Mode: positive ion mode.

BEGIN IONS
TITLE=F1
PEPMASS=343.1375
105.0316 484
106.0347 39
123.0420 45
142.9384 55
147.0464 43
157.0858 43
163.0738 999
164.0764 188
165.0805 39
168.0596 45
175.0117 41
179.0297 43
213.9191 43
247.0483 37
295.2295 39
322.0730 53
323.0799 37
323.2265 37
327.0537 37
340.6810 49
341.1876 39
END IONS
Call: Ion formula probably C16H23O8+. Another ion of the same compound would help confirm this. Observed at 47 s.
Peaks:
- 105.0316 C7H5O+
- 123.0420 C7H7O2+
- 157.0858 C8H13O3+
- 163.0738 C10H11O2+

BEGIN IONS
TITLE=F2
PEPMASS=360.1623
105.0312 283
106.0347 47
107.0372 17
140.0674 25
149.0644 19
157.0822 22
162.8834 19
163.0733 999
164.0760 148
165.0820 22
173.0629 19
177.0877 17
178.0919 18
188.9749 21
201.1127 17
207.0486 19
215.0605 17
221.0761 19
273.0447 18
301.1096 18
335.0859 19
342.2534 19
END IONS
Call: Ion formula probably C16H26NO8+. A better scan would help confirm this. Observed at 51 s.
Peaks:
- 105.0312 C7H5O+
- 163.0733 C10H11O2+

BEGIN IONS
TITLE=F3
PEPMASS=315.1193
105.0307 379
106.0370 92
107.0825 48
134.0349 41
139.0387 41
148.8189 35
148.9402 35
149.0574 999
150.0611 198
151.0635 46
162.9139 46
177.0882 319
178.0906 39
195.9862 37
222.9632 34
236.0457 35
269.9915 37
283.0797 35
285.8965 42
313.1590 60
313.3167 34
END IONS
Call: [M+H]+ of C18H18O5, probably Diethylene glycol dibenzoate, O=C(OCCOCCOC(=O)c1ccccc1)c1ccccc1. A better scan would help confirm this. Observed at 70 s.
Possible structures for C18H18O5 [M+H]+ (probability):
- Diethylene glycol dibenzoate, O=C(OCCOCCOC(=O)c1ccccc1)c1ccccc1, p=0.74
- other, p=0.26
Peaks:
- 139.0387 C7H7O3+
- 149.0574 C9H9O2+ (*CCOC(=O)c1ccccc1)
- 177.0882 C11H13O2+

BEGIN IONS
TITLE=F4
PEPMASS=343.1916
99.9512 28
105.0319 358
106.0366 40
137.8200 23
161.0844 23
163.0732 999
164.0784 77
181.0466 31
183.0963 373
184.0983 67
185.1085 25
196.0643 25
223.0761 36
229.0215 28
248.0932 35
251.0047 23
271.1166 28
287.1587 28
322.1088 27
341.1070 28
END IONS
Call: Ion formula probably C21H27O4+. Observed at 78 s.
Peaks:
- 105.0319 C7H5O+
- 163.0732 C10H11O2+

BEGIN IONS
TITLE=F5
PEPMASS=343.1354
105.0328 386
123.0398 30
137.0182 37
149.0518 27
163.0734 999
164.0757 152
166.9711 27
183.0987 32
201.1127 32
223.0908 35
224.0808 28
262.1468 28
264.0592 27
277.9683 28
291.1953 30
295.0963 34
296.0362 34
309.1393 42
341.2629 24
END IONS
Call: Ion formula probably C16H23O8+. Another ion of the same compound would help confirm this. Observed at 114 s.
Peaks:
- 105.0328 C7H5O+
- 163.0734 C10H11O2+

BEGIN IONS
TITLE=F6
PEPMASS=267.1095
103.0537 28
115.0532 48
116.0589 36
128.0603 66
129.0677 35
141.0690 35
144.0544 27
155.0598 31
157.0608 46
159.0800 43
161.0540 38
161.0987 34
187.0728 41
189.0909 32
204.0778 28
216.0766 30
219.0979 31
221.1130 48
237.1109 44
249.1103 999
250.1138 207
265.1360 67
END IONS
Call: Ion formula probably C14H16N2NaO2+. Another ion of the same compound would help confirm this. Much of the strong signal is not assigned to this ion. Observed at 160 s.

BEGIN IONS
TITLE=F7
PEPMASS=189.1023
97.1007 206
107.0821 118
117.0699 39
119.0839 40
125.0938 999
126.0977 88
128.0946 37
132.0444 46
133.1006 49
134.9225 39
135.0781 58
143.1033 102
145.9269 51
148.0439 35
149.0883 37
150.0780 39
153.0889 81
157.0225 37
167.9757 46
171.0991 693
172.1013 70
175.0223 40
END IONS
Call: Ion formula probably C11H13N2O+. The call may need more than this one scan. Much of the strong signal is not assigned to this ion. Observed at 183 s.

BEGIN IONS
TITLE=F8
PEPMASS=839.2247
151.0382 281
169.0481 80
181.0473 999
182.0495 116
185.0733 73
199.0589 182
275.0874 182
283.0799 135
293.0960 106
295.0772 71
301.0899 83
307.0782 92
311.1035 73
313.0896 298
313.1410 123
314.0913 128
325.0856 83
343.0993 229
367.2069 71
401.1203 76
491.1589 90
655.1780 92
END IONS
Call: Ion formula probably C37H43O22+. Observed at 191 s.
Peaks:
- 151.0382 C8H7O3+
- 169.0481 C8H9O4+
- 181.0473 C9H9O4+
- 199.0589 C9H11O5+
- 275.0874 C15H15O5+
- 283.0799 C13H15O7+
- 293.0960 C22H13O+
- 301.0899 C13H17O8+
- 307.0782 C15H15O7+
- 311.1035 C22H15O2+
- 313.0896 C14H17O8+
- 313.1410 C19H21O4+
- 325.0856 C22H13O3+
- 343.0993 C15H19O9+
- 401.1203 C21H21O8+
- 491.1589 C17H31O16+

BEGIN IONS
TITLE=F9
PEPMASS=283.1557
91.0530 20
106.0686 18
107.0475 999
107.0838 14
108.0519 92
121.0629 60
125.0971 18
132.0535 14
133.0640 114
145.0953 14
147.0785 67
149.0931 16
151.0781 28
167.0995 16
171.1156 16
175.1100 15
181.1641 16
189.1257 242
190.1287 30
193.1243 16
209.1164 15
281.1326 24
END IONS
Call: Ion formula probably C15H23O5+. Observed at 257 s.
Peaks:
- 107.0475 C7H7O+
- 121.0629 C8H9O+
- 133.0640 C9H9O+
- 147.0785 C10H11O+
- 189.1257 C13H17O+

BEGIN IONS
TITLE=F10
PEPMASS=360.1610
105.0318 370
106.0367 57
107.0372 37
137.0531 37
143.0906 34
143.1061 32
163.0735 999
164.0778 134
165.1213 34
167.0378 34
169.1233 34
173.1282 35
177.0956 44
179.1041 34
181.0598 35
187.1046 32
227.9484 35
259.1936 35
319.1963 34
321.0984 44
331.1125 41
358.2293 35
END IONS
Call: Ion C16H26NO8+, likely [M+NH4]+ of C16H22O8; structure open. A better scan would help confirm this. Observed at 265 s.
Peaks:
- 105.0318 C7H5O+
- 163.0735 C10H11O2+

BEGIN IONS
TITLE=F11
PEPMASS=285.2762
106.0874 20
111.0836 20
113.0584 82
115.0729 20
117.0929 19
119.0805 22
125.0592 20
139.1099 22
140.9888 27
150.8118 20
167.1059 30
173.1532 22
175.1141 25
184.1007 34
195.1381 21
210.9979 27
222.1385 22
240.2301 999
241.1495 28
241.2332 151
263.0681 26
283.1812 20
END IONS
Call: Ion formula probably C18H37O2+. A better scan would help confirm this. Observed at 272 s.

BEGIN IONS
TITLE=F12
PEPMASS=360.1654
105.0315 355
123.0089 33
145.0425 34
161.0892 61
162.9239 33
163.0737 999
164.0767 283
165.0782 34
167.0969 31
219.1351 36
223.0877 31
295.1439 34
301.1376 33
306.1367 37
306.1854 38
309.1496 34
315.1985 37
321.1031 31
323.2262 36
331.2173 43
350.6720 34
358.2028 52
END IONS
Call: Ion C16H26NO8+, likely [M+NH4]+ of C16H22O8; structure open. A better scan would help confirm this. Observed at 286 s.
Peaks:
- 105.0315 C7H5O+
- 163.0737 C10H11O2+

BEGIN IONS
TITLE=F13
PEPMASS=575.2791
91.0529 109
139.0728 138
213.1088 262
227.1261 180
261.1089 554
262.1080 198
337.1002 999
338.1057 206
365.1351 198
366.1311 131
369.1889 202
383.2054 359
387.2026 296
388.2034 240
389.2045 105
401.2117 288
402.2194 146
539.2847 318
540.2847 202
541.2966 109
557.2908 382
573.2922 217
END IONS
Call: Ion formula probably C27H39N6O8+. The call may need more than this one scan. Observed at 289 s.
Possible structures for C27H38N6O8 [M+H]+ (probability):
- CC(NC(=O)CNC(=O)C1CCCN1C(=O)C1CCCN1C(=O)C(N)Cc1ccccc1)C(=O)NC(CO)C(=O)O (in silico), p=0.08
- NC(=O)CCC(NC(=O)C1CCCN1C(=O)C1CCCN1C(=O)C(N)Cc1ccccc1)C(=O)NC(CO)C(=O)O, p=0.04
- other, p=0.88
Peaks:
- 91.0529 C7H7+
- 337.1002 C15H17N2O7+

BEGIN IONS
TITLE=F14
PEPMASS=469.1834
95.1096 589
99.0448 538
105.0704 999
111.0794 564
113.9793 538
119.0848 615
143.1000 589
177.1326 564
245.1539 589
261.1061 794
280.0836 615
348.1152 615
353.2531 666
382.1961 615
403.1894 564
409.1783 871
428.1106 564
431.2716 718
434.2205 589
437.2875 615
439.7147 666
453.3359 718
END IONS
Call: Ion formula probably C24H30NaO8+. A better scan would help confirm this. Observed at 292 s.

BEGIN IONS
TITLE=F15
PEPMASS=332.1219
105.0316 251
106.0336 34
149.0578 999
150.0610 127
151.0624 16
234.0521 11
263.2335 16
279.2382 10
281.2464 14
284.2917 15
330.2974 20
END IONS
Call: [M+Na]+ of C15H15N7O; a weak lead is Sapanisertib, CC(C)n1nc(-c2ccc3oc(N)nc3c2)c2c(N)ncnc21 or something close to it. A better scan would help confirm this. Observed at 326 s.
Possible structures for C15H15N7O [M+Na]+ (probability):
- Sapanisertib, CC(C)n1nc(-c2ccc3oc(N)nc3c2)c2c(N)ncnc21, p=0.38
- other, p=0.62

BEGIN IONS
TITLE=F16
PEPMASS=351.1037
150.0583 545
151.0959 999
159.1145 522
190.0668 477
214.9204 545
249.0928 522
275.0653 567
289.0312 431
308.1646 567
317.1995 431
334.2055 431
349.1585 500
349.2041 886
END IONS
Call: Ion formula probably C16H16N4NaO4+. Another ion of the same compound would help confirm this. Observed at 340 s.

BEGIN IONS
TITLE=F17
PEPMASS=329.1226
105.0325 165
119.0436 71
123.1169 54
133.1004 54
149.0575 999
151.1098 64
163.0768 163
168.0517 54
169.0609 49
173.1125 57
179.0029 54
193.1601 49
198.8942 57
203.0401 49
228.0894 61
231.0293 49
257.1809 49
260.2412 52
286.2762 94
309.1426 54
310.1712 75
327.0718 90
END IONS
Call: Ion C16H17N4O4+, likely [M+H]+ of C16H16N4O4; structure open. A better scan would help confirm this. Observed at 344 s.
Peaks:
- 105.0325 C7H5O+
- 119.0436 C3H7N2O3+
- 133.1004 C10H13+
- 169.0609 C7H9N2O3+

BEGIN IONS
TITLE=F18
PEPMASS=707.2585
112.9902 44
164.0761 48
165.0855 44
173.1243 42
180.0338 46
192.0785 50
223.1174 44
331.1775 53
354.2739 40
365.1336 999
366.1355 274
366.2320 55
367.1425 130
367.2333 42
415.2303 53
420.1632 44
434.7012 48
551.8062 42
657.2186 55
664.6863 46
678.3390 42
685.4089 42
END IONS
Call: Ion formula probably C32H44NaO16+. A better scan would help confirm this. Observed at 347 s.
Peaks:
- 223.1174 C9H19O6+

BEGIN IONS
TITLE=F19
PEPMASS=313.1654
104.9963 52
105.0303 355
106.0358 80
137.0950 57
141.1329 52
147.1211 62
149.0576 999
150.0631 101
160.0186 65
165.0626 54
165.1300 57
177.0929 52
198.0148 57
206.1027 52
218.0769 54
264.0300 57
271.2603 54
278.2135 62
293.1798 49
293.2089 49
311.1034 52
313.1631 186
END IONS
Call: Ion formula probably C17H21N4O2+. A better scan would help confirm this. Observed at 358 s.
Possible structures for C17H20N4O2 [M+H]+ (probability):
- c1cnc(N2CCN(Cc3ccc4c(c3)OCCO4)CC2)nc1, p=0.24
- other, p=0.76
Peaks:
- 137.0950 C9H13O+
- 313.1631 C17H21N4O2+ precursor

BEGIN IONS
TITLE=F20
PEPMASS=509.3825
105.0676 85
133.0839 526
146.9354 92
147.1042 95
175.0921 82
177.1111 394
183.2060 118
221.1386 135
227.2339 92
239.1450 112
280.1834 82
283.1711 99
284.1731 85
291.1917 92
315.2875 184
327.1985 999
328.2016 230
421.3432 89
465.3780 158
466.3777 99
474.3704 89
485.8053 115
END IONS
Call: Ion formula probably C30H53O6+. A better scan would help confirm this. Observed at 406 s.

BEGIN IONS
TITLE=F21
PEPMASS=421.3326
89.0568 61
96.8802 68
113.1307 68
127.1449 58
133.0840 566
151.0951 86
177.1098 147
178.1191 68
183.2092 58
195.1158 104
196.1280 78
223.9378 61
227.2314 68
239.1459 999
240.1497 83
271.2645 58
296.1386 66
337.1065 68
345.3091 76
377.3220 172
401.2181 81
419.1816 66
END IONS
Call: Ion formula probably C26H45O4+. A better scan would help confirm this. Much of the strong signal is not assigned to this ion. Observed at 407 s.

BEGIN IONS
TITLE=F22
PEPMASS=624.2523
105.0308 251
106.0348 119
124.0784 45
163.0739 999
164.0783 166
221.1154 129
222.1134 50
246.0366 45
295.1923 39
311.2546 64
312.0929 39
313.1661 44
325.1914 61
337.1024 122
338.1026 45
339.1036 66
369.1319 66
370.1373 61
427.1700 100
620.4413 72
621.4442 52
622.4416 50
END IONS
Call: Ion formula probably C26H42NO16+. A better scan would help confirm this. Observed at 417 s.
Peaks:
- 163.0739 C10H11O2+
- 221.1154 C13H17O3+
- 222.1134 C12H16NO3+
- 246.0366 C12H8NO5+
- 311.2546 C19H35O3+
- 325.1914 C25H25+
- 337.1024 C20H17O5+
- 427.1700 C24H27O7+

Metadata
Organism or sample type: Homo sapiens
Instrument: maXis
Sample metadata: material: skin swab
Study: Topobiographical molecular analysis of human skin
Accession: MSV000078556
